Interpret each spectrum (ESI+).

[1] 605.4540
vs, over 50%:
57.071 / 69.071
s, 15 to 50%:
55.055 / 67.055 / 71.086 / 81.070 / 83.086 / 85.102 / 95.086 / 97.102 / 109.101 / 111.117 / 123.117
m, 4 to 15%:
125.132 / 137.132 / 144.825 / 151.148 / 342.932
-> By mass alone: 123.117 C9H15+, 111.117 C8H15+, 109.101 C8H13+, 97.102 C7H13+, 95.086 C7H11+, 85.102 C6H13+, 83.086 C6H11+, 81.070 C6H9+. No confident formula. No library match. Retention time: 20.2 min.

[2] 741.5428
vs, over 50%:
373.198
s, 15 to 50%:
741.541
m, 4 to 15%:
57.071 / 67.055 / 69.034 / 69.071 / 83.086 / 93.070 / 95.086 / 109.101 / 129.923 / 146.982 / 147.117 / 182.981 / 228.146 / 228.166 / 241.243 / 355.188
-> By mass alone: 109.101 C8H13+, 95.086 C7H11+, 93.070 C7H9+, 69.071 C5H9+. No confident formula. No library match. Retention time: 20.5 min.

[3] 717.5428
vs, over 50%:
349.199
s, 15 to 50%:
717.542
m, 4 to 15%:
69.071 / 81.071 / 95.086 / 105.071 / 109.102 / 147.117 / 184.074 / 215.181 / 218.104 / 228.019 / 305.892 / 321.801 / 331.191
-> Tentative composition C45H74NaO5+. Retention time: 20.1 min.

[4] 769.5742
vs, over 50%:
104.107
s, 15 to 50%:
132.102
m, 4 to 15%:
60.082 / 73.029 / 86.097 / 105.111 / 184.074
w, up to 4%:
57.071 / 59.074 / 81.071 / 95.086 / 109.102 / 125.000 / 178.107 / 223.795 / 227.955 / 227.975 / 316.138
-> By mass alone: 132.102 C6H14NO2+, 104.107 C5H14NO+, 86.097 C5H12N+, 73.029 C3H5O2+. Commonly read as 104.107 (choline), though other structures fit. No confident formula. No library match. Retention time: 20.4 min.

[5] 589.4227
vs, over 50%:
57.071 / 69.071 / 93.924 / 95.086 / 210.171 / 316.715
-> A weak lead: PA 29:0, C32H63O8P, [M+H-H2O]+. This scan alone may not settle the call. Confidence 0.69. Retention time: 20.6 min.
Assigned peaks: 57.071: C4H9+; 69.071: C5H9+; 95.086: C7H11+

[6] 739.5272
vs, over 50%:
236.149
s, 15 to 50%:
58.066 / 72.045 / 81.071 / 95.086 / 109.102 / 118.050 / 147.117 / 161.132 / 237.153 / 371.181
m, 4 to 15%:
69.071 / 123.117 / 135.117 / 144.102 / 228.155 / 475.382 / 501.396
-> By mass alone: 144.102 C7H14NO2+, 118.050 C4H8NO3+, 109.102 C8H13+, 95.086 C7H11+, 81.071 C6H9+, 72.045 C3H6NO+, 69.071 C5H9+. No confident formula. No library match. Retention time: 20.7 min.

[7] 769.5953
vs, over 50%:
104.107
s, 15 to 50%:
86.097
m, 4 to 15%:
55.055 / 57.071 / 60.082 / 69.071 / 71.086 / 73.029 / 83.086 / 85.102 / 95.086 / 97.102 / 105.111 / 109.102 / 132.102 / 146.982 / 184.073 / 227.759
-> By mass alone: 132.102 C6H14NO2+, 109.102 C8H13+, 104.107 C5H14NO+, 97.102 C7H13+, 95.086 C7H11+, 86.097 C5H12N+, 83.086 C6H11+, 73.029 C3H5O2+, 71.086 C5H11+. Commonly read as 104.107 (choline), though other structures fit. No confident formula. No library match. Retention time: 20.6 min.

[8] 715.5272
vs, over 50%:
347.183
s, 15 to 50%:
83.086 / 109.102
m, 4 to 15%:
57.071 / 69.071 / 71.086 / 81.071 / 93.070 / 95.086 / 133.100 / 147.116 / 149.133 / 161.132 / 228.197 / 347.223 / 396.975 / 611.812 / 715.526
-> By mass alone: 149.133 C11H17+, 109.102 C8H13+, 95.086 C7H11+, 93.070 C7H9+, 83.086 C6H11+, 81.071 C6H9+. Candidate ion formulas, none certain: C39H75N2O7S+ 0.11. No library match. Retention time: 20.8 min.

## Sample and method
Organism: Homo sapiens
MS platform: Q Exactive Plus
Clinical group: lean, no diabetes
Extract: MTBE/methanol
Material: blood plasma
Data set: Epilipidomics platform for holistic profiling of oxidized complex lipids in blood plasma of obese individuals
